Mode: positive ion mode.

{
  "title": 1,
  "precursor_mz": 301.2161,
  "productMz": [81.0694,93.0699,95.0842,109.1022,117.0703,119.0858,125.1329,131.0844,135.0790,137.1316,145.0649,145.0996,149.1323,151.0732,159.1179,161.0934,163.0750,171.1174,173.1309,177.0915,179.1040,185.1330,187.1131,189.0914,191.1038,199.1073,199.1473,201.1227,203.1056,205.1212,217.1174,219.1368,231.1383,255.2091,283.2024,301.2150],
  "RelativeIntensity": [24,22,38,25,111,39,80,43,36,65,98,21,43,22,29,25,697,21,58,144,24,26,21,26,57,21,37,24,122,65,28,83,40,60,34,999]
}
Likely formula C20H28O2 ([M+H]+, ion C20H29O2+). (p = 0.80). RT 552 s.
Ranked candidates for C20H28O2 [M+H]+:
  Jolkinolide E, CC1=C2C=C3CCC4C(C)(C)CCCC4(C)C3CC2OC1=O, p=0.14
  CC1(C)CCCC2(C)C3CC(C4=CCOC4=O)CC3=CCC12, p=0.04
  none of these, p=0.82
Peak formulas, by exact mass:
  301.2150 precursor
  283.2024 C20H27O+ loss of H2O
  255.2091 C19H27+ loss of CH2O2
  231.1383 C15H19O2+ loss of C5H10
  219.1368 C14H19O2+ loss of C6H10
  205.1212 C13H17O2+ loss of C7H12
  203.1056 C13H15O2+ loss of C7H14
  199.1473 C15H19+
  177.0915 C11H13O2+
  173.1309 C13H17+
  163.0750 C10H11O2+
  159.1179 C12H15+
  149.1323 C11H17+
  145.0649 C10H9O+
  137.1316 C10H17+
  135.0790 C9H11O+
  131.0844 C10H11+
  125.1329 C9H17+
  119.0858 C9H11+
  117.0703 C9H9+
  95.0842 C7H11+

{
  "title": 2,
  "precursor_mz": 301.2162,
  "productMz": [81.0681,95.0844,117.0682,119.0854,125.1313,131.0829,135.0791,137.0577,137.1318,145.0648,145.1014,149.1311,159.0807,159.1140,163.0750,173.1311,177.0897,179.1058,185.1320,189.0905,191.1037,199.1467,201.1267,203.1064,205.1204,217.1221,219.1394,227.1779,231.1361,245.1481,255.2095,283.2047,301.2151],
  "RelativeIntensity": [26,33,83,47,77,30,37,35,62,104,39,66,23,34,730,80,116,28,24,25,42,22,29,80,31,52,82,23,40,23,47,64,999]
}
Likely formula C20H28O2 ([M+H]+, ion C20H29O2+). (p = 0.80). RT 553 s.
Ranked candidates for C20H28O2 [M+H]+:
  Jolkinolide E, CC1=C2C=C3CCC4C(C)(C)CCCC4(C)C3CC2OC1=O, p=0.14
  CC1(C)CCCC2(C)C3CC(C4=CCOC4=O)CC3=CCC12, p=0.04
  none of these, p=0.82
Peak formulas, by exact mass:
  301.2151 precursor
  283.2047 C20H27O+ loss of H2O
  255.2095 C19H27+ loss of CH2O2
  231.1361 C15H19O2+ loss of C5H10
  219.1394 C14H19O2+ loss of C6H10
  217.1221 C14H17O2+ loss of C6H12
  205.1204 C13H17O2+ loss of C7H12
  203.1064 C13H15O2+ loss of C7H14
  177.0897 C11H13O2+
  173.1311 C13H17+
  163.0750 C10H11O2+
  149.1311 C11H17+
  145.1014 C11H13+
  145.0648 C10H9O+
  137.1318 C10H17+
  137.0577 C8H9O2+
  135.0791 C9H11O+
  125.1313 C9H17+
  119.0854 C9H11+
  117.0682 C9H9+
  95.0844 C7H11+

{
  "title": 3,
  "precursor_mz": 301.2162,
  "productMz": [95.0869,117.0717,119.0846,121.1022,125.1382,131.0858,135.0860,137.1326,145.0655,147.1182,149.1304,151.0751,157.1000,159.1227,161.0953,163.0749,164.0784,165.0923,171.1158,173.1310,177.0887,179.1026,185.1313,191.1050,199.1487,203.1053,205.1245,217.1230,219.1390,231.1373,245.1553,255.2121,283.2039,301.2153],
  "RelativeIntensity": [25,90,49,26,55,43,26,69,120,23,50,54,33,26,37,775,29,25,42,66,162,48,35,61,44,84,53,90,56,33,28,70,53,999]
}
Likely formula C20H28O2 ([M+H]+, ion C20H29O2+). (p = 0.80). RT 554 s.
Ranked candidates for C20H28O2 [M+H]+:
  Jolkinolide E, CC1=C2C=C3CCC4C(C)(C)CCCC4(C)C3CC2OC1=O, p=0.14
  CC1(C)CCCC2(C)C3CC(C4=CCOC4=O)CC3=CCC12, p=0.04
  none of these, p=0.82
Peak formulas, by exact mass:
  301.2153 precursor
  283.2039 C20H27O+ loss of H2O
  255.2121 C19H27+ loss of CH2O2
  231.1373 C15H19O2+ loss of C5H10
  219.1390 C14H19O2+ loss of C6H10
  217.1230 C14H17O2+ loss of C6H12
  203.1053 C13H15O2+ loss of C7H14
  199.1487 C15H19+
  191.1050 C12H15O2+
  185.1313 C14H17+
  177.0887 C11H13O2+
  173.1310 C13H17+
  171.1158 C13H15+
  163.0749 C10H11O2+
  161.0953 C11H13O+
  157.1000 C12H13+
  151.0751 C9H11O2+
  149.1304 C11H17+
  145.0655 C10H9O+
  137.1326 C10H17+
  131.0858 C10H11+
  119.0846 C9H11+

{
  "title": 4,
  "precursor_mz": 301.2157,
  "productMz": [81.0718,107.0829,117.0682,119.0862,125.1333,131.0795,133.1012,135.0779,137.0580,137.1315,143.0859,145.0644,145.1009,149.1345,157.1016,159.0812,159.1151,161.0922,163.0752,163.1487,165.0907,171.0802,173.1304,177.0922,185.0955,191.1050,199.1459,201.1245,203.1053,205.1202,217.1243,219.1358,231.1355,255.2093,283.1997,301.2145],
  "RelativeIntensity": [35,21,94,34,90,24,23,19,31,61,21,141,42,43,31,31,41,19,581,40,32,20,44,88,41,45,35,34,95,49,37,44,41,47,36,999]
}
Likely formula C20H28O2 ([M+H]+, ion C20H29O2+). (p = 0.79). RT 554 s.
Ranked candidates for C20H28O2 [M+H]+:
  Jolkinolide E, CC1=C2C=C3CCC4C(C)(C)CCCC4(C)C3CC2OC1=O, p=0.14
  CC1(C)CCCC2(C)C3CC(C4=CCOC4=O)CC3=CCC12, p=0.04
  none of these, p=0.82
Peak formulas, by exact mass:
  301.2145 precursor
  255.2093 C19H27+ loss of CH2O2
  231.1355 C15H19O2+ loss of C5H10
  219.1358 C14H19O2+ loss of C6H10
  217.1243 C14H17O2+ loss of C6H12
  205.1202 C13H17O2+ loss of C7H12
  203.1053 C13H15O2+ loss of C7H14
  199.1459 C15H19+
  191.1050 C12H15O2+
  185.0955 C13H13O+
  177.0922 C11H13O2+
  173.1304 C13H17+
  165.0907 C10H13O2+
  163.1487 C12H19+
  163.0752 C10H11O2+
  159.1151 C12H15+
  159.0812 C11H11O+
  157.1016 C12H13+
  145.1009 C11H13+
  145.0644 C10H9O+
  137.1315 C10H17+
  137.0580 C8H9O2+
  125.1333 C9H17+
  119.0862 C9H11+
  117.0682 C9H9+

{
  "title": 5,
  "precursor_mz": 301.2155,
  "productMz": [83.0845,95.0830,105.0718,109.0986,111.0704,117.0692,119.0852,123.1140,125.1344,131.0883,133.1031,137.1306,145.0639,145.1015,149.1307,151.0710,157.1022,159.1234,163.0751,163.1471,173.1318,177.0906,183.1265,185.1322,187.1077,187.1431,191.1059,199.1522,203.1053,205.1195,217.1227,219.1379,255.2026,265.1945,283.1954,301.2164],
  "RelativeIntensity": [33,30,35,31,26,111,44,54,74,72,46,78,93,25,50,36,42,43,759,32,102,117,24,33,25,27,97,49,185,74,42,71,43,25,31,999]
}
Likely formula C20H28O2 ([M+H]+, ion C20H29O2+). (p = 0.78). RT 555 s.
Ranked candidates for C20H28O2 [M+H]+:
  Jolkinolide E, CC1=C2C=C3CCC4C(C)(C)CCCC4(C)C3CC2OC1=O, p=0.14
  CC1(C)CCCC2(C)C3CC(C4=CCOC4=O)CC3=CCC12, p=0.04
  none of these, p=0.82
Peak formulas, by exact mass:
  301.2164 precursor
  219.1379 C14H19O2+ loss of C6H10
  217.1227 C14H17O2+ loss of C6H12
  205.1195 C13H17O2+ loss of C7H12
  203.1053 C13H15O2+ loss of C7H14
  191.1059 C12H15O2+
  185.1322 C14H17+
  177.0906 C11H13O2+
  173.1318 C13H17+
  163.1471 C12H19+
  163.0751 C10H11O2+
  157.1022 C12H13+
  149.1307 C11H17+
  145.0639 C10H9O+
  137.1306 C10H17+
  119.0852 C9H11+
  117.0692 C9H9+
  83.0845 C6H11+

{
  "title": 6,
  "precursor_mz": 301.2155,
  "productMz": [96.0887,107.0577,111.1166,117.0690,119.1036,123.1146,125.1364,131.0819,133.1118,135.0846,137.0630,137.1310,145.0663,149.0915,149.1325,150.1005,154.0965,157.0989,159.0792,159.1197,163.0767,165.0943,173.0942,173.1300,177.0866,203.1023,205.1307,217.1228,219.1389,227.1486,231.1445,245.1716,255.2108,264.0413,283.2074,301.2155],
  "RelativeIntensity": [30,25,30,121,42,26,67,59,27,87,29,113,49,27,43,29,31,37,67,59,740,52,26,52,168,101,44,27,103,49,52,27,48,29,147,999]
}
Likely formula C20H28O2 ([M+H]+, ion C20H29O2+). (p = 0.76). RT 555 s.
Ranked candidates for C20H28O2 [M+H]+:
  Jolkinolide E, CC1=C2C=C3CCC4C(C)(C)CCCC4(C)C3CC2OC1=O, p=0.13
  CC1(C)CCCC2(C)C3CC(C4=CCOC4=O)CC3=CCC12, p=0.04
  none of these, p=0.83
Peak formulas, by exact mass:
  301.2155 precursor
  283.2074 C20H27O+ loss of H2O
  255.2108 C19H27+ loss of CH2O2
  219.1389 C14H19O2+ loss of C6H10
  163.0767 C10H11O2+
  159.0792 C11H11O+
  157.0989 C12H13+
  149.1325 C11H17+
  145.0663 C10H9O+
  137.1310 C10H17+
  117.0690 C9H9+
  111.1166 C8H15+

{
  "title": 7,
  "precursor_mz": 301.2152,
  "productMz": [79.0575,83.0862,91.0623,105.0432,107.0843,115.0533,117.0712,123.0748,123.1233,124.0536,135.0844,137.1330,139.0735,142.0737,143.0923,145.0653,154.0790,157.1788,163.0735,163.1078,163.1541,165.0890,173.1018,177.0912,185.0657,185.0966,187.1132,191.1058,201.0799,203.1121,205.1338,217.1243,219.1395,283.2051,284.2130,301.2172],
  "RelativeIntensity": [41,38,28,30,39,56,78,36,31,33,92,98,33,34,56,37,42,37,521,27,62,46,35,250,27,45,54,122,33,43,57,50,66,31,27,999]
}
Likely formula C20H28O2 ([M+H]+, ion C20H29O2+). (p = 0.84). RT 556 s.
Peak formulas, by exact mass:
  301.2172 precursor
  283.2051 C20H27O+ loss of H2O
  219.1395 C14H19O2+ loss of C6H10
  217.1243 C14H17O2+ loss of C6H12
  191.1058 C12H15O2+
  187.1132 C13H15O+
  185.0966 C13H13O+
  177.0912 C11H13O2+
  165.0890 C10H13O2+
  163.0735 C10H11O2+
  145.0653 C10H9O+
  139.0735 C8H11O2+
  137.1330 C10H17+
  117.0712 C9H9+
  115.0533 C9H7+
  107.0843 C8H11+
  83.0862 C6H11+

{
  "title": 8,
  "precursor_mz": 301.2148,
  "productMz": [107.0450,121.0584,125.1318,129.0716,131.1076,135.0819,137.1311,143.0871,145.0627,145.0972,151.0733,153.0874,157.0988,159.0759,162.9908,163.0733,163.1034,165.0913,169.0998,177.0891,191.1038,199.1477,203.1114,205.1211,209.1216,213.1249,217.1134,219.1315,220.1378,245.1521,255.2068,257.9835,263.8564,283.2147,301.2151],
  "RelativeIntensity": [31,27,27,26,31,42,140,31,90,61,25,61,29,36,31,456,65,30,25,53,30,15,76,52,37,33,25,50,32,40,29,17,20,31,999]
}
Likely formula C20H28O2 ([M+H]+, ion C20H29O2+). (p = 0.89). RT 556 s.
Peak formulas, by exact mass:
  301.2151 precursor
  245.1521 C16H21O2+ loss of C4H8
  213.1249 C15H17O+ loss of C5H12O
  205.1211 C13H17O2+ loss of C7H12
  177.0891 C11H13O2+
  169.0998 C13H13+
  165.0913 C10H13O2+
  163.0733 C10H11O2+
  151.0733 C9H11O2+
  145.0627 C10H9O+
  143.0871 C11H11+
  137.1311 C10H17+
  135.0819 C9H11O+
  131.1076 C7H15O2+
  125.1318 C9H17+

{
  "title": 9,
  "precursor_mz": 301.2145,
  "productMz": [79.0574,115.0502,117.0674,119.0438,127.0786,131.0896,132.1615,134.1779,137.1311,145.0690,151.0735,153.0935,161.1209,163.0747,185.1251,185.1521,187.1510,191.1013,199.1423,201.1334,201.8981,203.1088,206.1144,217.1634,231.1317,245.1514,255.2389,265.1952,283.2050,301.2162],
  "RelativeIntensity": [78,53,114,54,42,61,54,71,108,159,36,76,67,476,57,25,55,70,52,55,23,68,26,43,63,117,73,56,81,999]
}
Likely formula C20H28O2 ([M+H]+, ion C20H29O2+). RT 557 s.

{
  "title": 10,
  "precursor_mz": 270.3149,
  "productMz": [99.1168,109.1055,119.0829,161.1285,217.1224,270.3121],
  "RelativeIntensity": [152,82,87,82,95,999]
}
Tentative composition C18H40N+. RT 563 s.

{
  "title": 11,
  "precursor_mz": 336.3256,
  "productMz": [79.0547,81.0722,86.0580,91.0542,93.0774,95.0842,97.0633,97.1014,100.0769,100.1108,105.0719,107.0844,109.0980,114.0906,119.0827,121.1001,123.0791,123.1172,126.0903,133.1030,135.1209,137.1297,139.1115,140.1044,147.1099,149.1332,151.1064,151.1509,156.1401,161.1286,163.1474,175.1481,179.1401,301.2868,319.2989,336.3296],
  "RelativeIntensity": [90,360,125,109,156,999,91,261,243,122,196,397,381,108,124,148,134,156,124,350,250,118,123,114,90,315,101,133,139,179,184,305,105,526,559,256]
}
Probably FA 22:2 amide, C22H41NO, as [M+H]+. (p = 0.74). RT 565 s.
Peak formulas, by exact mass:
  319.2989 C22H39O+ loss of NH3
  301.2868 C22H37+ loss of H2O + NH3
  175.1481 C13H19+
  163.1474 C12H19+
  149.1332 C11H17+
  139.1115 C9H15O+
  126.0903 C7H12NO+
  123.1172 C9H15+
  123.0791 C8H11O+
  121.1001 C9H13+
  114.0906 C6H12NO+
  107.0844 C8H11+
  100.1108 C6H14N+
  100.0769 C5H10NO+
  97.1014 C7H13+
  97.0633 C6H9O+
  95.0842 C7H11+
  91.0542 C7H7+
  86.0580 C4H8NO+
  79.0547 C6H7+

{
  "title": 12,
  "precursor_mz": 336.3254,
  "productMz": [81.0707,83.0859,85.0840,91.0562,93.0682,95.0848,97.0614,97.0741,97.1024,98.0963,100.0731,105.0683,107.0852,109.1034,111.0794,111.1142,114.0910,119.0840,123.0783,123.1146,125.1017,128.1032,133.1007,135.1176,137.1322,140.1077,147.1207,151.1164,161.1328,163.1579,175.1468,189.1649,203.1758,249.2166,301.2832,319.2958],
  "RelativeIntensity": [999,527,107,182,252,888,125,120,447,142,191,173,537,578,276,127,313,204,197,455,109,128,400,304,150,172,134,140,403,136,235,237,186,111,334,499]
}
A weak lead: FA 22:2 amide, C22H41NO, [M+H]+. (p = 0.71). RT 566 s.
Peak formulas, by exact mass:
  319.2958 C22H39O+ loss of NH3
  175.1468 C13H19+
  161.1328 C12H17+
  140.1077 C8H14NO+
  137.1322 C10H17+
  135.1176 C10H15+
  133.1007 C10H13+
  123.0783 C8H11O+
  119.0840 C9H11+
  114.0910 C6H12NO+
  111.0794 C7H11O+
  107.0852 C8H11+
  105.0683 C8H9+
  98.0963 C6H12N+
  97.1024 C7H13+
  95.0848 C7H11+
  93.0682 C7H9+
  83.0859 C6H11+
  81.0707 C6H9+

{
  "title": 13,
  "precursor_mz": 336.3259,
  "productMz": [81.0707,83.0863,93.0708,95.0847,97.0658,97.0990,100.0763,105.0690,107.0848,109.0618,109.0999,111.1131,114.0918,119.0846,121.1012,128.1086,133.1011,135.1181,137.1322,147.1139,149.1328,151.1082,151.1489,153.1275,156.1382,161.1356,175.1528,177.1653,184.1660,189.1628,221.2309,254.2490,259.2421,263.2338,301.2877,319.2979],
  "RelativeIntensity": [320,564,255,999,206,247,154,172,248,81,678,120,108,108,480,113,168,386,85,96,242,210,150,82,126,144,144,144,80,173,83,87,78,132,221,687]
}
Tentative composition C22H42NO+. (p = 0.80). RT 567 s.
Peak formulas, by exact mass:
  319.2979 C22H39O+ loss of NH3
  301.2877 C22H37+ loss of H2O + NH3
  263.2338 C18H31O+ loss of C4H11N
  259.2421 C19H31+ loss of C3H11NO
  254.2490 C16H32NO+ loss of C6H10
  177.1653 C13H21+
  156.1382 C9H18NO+
  153.1275 C10H17O+
  151.1489 C11H19+
  149.1328 C11H17+
  137.1322 C10H17+
  135.1181 C10H15+
  133.1011 C10H13+
  128.1086 C7H14NO+
  121.1012 C9H13+
  119.0846 C9H11+
  114.0918 C6H12NO+
  109.0999 C8H13+
  107.0848 C8H11+
  105.0690 C8H9+
  100.0763 C5H10NO+
  97.0658 C6H9O+
  95.0847 C7H11+
  93.0708 C7H9+
  83.0863 C6H11+
  81.0707 C6H9+

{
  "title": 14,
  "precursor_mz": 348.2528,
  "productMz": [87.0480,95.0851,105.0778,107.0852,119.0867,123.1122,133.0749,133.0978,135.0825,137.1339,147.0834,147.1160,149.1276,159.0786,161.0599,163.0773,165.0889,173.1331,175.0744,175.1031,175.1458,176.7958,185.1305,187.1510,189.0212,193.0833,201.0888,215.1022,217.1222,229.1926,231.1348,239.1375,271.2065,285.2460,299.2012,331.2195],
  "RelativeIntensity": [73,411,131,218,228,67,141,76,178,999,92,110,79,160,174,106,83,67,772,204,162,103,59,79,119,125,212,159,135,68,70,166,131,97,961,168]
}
Likely formula C21H30O3 ([M+NH4]+, ion C21H34NO3+). This scan alone may not settle the call. (p = 0.92). RT 567 s.
Peak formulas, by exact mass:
  299.2012 C20H27O2+ loss of CH7NO
  271.2065 C19H27O+ loss of C2H7NO2
  231.1348 C15H19O2+
  229.1926 C17H25+
  217.1222 C14H17O2+
  193.0833 C11H13O3+
  185.1305 C14H17+
  175.1458 C13H19+
  175.0744 C11H11O2+
  173.1331 C13H17+
  165.0889 C10H13O2+
  161.0599 C10H9O2+
  159.0786 C11H11O+
  147.1160 C11H15+
  137.1339 C10H17+
  119.0867 C9H11+
  107.0852 C8H11+
  95.0851 C7H11+

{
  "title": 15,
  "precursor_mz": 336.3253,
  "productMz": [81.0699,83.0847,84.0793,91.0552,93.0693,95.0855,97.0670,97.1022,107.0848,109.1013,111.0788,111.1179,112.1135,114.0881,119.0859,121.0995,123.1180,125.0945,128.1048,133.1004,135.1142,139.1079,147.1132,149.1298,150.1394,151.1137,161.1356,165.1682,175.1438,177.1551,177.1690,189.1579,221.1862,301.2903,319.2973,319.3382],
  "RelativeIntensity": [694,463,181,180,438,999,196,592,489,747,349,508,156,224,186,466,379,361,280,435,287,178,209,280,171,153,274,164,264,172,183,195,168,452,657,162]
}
Tentative composition C22H42NO+. (p = 0.80). RT 568 s.
Peak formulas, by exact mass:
  319.2973 C22H39O+ loss of NH3
  301.2903 C22H37+ loss of H2O + NH3
  133.1004 C10H13+
  125.0945 C8H13O+
  123.1180 C9H15+
  121.0995 C9H13+
  119.0859 C9H11+
  112.1135 C7H14N+
  111.1179 C8H15+
  111.0788 C7H11O+
  109.1013 C8H13+
  107.0848 C8H11+
  97.1022 C7H13+
  95.0855 C7H11+
  93.0693 C7H9+
  91.0552 C7H7+
  84.0793 C5H10N+
  83.0847 C6H11+
  81.0699 C6H9+

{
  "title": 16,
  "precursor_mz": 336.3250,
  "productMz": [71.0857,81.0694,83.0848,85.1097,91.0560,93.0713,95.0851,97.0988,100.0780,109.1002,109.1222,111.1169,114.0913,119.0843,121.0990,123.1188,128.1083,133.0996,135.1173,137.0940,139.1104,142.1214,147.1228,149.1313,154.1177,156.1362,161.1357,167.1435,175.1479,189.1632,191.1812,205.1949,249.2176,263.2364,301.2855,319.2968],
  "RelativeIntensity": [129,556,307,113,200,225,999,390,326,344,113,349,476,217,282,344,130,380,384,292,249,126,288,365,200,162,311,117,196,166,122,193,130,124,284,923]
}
Probably FA 22:2 amide, C22H41NO, as [M+H]+. (p = 0.74). RT 572 s.
Peak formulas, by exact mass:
  319.2968 C22H39O+ loss of NH3
  301.2855 C22H37+ loss of H2O + NH3
  263.2364 C18H31O+ loss of C4H11N
  205.1949 C15H25+
  191.1812 C14H23+
  175.1479 C13H19+
  167.1435 C11H19O+
  156.1362 C9H18NO+
  149.1313 C11H17+
  142.1214 C8H16NO+
  139.1104 C9H15O+
  137.0940 C9H13O+
  135.1173 C10H15+
  133.0996 C10H13+
  128.1083 C7H14NO+
  121.0990 C9H13+
  119.0843 C9H11+
  114.0913 C6H12NO+
  111.1169 C8H15+
  109.1002 C8H13+
  95.0851 C7H11+
  93.0713 C7H9+
  83.0848 C6H11+
  81.0694 C6H9+
  71.0857 C5H11+

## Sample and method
Organism or sample type: Euphorbia abdelkuri
Acquired on: Maxis II q-TOF
Preparation in this study: Plant extracts analysed on a Maxis II q-TOF with MS2 acquisition; solvent blanks and pooled QC injections interspersed.
Title: Various plant parts
